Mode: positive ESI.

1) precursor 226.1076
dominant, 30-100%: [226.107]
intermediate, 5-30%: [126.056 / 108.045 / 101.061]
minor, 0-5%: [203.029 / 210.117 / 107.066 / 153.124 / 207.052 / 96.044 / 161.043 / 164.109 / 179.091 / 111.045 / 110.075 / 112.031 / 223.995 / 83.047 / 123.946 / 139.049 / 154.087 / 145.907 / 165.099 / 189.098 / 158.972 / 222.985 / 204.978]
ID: Ion formula probably C11H16NO4+. RT = 31 s

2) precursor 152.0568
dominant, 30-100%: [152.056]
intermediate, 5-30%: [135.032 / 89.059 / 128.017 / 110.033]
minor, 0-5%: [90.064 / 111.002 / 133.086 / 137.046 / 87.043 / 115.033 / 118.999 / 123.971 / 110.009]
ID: Ion formula probably C5H6N5O+. RT = 33 s

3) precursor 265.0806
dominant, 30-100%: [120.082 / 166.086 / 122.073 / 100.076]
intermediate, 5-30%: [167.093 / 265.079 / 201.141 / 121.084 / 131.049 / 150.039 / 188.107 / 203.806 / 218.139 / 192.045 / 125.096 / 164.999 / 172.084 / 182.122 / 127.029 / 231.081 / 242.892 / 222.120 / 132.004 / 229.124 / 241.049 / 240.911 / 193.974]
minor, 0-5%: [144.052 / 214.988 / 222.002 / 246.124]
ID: Small ions: 100.076 C5H10NO+. No formula scored well. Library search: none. RT = 39 s

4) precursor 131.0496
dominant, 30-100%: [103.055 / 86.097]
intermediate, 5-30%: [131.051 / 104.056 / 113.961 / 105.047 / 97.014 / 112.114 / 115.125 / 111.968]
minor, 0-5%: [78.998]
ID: Mass differences fit CO to 103.055. No formula scored well. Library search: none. RT = 40 s

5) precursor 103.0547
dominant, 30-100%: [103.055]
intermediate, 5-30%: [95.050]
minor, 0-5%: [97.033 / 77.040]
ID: Composition C8H7+; not identified further. A better scan would help confirm this. RT = 44 s

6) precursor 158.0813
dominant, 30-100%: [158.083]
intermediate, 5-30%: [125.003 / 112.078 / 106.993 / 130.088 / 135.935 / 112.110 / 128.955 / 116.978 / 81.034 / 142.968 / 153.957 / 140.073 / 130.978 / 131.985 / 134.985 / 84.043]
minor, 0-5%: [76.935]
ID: Mass differences fit CO to 130.088. Small ions: 81.034 C5H5O+. No formula scored well. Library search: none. RT = 44 s

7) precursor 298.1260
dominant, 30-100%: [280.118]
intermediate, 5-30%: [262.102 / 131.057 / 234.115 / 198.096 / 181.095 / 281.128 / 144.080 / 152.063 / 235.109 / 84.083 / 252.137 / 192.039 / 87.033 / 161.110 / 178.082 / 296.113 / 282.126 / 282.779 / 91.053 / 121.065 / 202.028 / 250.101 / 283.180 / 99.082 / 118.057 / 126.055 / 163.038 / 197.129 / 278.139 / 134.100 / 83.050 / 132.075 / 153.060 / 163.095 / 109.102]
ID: Composition C12H21NNaO6+; not identified further. This ion alone may not settle the call. RT = 49 s

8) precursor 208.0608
dominant, 30-100%: [162.055 [C9H8NO2+] / 190.049]
intermediate, 5-30%: [208.059 [C10H10NO4+ (precursor)] / 163.095 / 163.061 / 146.061 [C9H8NO+] / 144.045 [C9H6NO+] / 191.052 / 87.044 [C4H7O2+]]
minor, 0-5%: [190.017 / 121.052 / 77.061 / 103.038]
ID: Ion C10H10NO4+, likely [M+H]+ of C10H9NO4; structure open. A better scan would help confirm this. RT = 59 s.
Ranked candidates for C10H9NO4 [M+H]+: 2-(6-hydroxy-2-oxo-1,3-dihydroindol-3-yl)acetic acid, O=C(O)CC1C(=O)Nc2cc(O)ccc21: 11%; 2-(7-hydroxy-2-oxo-1,3-dihydroindol-3-yl)acetic acid, O=C(O)CC1C(=O)Nc2c(O)cccc21: 5%; 2-(5-hydroxy-2-oxo-1,3-dihydroindol-3-yl)acetic acid, O=C(O)CC1C(=O)Nc2ccc(O)cc21 (in silico): 5%; something else: 79%

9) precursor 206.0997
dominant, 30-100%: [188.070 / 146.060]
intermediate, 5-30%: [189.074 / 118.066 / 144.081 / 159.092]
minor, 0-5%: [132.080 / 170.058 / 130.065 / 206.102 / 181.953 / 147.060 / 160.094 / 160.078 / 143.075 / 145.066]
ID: Small ions: 144.081 C10H10N+. No formula scored well. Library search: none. RT = 87 s

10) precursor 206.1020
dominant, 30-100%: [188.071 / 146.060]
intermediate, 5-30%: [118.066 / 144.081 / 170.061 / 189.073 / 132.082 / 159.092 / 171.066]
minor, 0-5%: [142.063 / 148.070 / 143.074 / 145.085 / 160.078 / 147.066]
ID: Small ions: 144.081 C10H10N+, 132.082 C9H10N+, 118.066 C8H8N+. No formula scored well. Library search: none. RT = 89 s

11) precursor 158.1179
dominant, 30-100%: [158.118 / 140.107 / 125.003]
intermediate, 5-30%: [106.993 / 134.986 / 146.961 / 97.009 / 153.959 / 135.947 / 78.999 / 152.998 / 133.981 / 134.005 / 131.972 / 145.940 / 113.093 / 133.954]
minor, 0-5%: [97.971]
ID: Ion formula probably C8H16NO2+. RT = 94 s

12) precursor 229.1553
dominant, 30-100%: [229.155 [C11H21N2O3+ (precursor)] / 116.071 [C5H10NO2+] / 86.096 [C5H12N+]]
intermediate, 5-30%: [181.951 / 117.075 / 186.952 / 124.065 / 119.950 / 87.096 / 201.936 / 135.950 / 99.044 [C5H7O2+] / 84.080 / 147.047 / 153.962 / 196.099 / 187.920 / 83.084 / 176.914 / 215.038 / 184.967]
minor, 0-5%: [194.239]
ID: Ion C11H21N2O3+, likely [M+H]+ of C11H20N2O3; structure open. Class: Carboxylic acids and derivatives. RT = 98 s.
Ranked candidates for C11H20N2O3 [M+H]+: H-Ile-Pro-OH, CCC(C)C(N)C(=O)N1CCCC1C(=O)O: 13%; Leucylproline, CC(C)CC(N)C(=O)N1CCCC1C(=O)O: 7%; something else: 80%

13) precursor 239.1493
dominant, 30-100%: [89.060 [C4H9O2+ (*CCOCCO)] / 239.149 [C10H23O6+ (precursor)] / 133.087]
intermediate, 5-30%: [177.113 [C8H17O4+ (*CCOCCOCCOCCO)] / 195.123 [C8H19O5+] / 127.151 / 134.088 / 237.165 / 136.074 / 148.088 / 205.042 / 196.003 / 228.069 / 124.059 / 147.088 / 176.100]
minor, 0-5%: [133.110 / 155.002 / 99.977 / 90.063 / 175.902 / 151.095 / 210.137 / 136.109 / 178.212 / 91.073 / 107.067 / 222.145]
ID: [M+H]+ of C10H22O6, probably pentaethylene glycol, OCCOCCOCCOCCOCCO. Class: Organooxygen compounds. A better scan would help confirm this. RT = 103 s.
Ranked candidates for C10H22O6 [M+H]+: pentaethylene glycol, OCCOCCOCCOCCOCCO: 83%; something else: 17%

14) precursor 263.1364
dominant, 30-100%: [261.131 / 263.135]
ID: Ion formula probably C12H20N2NaO3+. This ion alone may not settle the call. RT = 106 s

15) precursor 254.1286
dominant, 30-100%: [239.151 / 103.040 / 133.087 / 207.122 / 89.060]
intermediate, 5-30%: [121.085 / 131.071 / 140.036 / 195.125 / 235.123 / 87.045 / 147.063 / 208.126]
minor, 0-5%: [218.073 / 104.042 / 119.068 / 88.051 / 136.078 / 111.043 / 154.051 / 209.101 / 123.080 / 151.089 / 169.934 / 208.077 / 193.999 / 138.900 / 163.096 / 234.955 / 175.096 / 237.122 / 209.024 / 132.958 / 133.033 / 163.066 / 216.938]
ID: Small ions: 131.071 C6H11O3+, 103.040 C4H7O3+, 89.060 C4H9O2+, 87.045 C4H7O2+. No formula scored well. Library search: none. RT = 109 s

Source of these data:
Source: Homo sapiens
Instrument: maXis impact HD
Material: stool (fecal swab)
Extract: 90% ethanol-water
Method: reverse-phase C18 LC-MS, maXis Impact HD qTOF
Dataset: American Gut Phase 1 - Metabolomics
